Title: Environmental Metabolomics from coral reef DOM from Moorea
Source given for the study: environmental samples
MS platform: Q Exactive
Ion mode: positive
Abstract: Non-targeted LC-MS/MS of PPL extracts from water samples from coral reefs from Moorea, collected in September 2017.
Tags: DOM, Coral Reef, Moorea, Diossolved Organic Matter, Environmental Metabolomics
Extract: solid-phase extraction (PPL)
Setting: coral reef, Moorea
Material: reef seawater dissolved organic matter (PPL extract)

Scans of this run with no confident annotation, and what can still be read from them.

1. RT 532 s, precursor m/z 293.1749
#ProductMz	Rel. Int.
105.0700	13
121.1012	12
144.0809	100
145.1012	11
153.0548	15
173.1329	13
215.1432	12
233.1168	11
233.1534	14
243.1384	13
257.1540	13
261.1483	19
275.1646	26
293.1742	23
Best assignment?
By mass alone: 173.1329 C13H17+, 153.0548 C8H9O3+, 145.1012 C11H13+, 144.0809 C10H10N+, 121.1012 C9H13+, 105.0700 C8H9+.

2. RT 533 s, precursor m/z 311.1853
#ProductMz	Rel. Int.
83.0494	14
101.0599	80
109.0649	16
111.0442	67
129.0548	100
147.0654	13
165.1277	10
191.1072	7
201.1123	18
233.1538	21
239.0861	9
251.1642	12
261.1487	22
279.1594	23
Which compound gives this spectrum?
By mass alone: 165.1277 C11H17O+, 147.0654 C6H11O4+, 129.0548 C6H9O3+, 111.0442 C6H7O2+, 109.0649 C7H9O+, 101.0599 C5H9O2+, 83.0494 C5H7O+.

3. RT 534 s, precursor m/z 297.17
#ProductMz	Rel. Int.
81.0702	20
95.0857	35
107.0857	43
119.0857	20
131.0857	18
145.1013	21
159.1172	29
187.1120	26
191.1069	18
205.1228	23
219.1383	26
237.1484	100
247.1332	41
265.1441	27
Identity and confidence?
By mass alone: 159.1172 C12H15+, 145.1013 C11H13+, 131.0857 C10H11+, 119.0857 C9H11+, 107.0857 C8H11+, 95.0857 C7H11+, 81.0702 C6H9+.
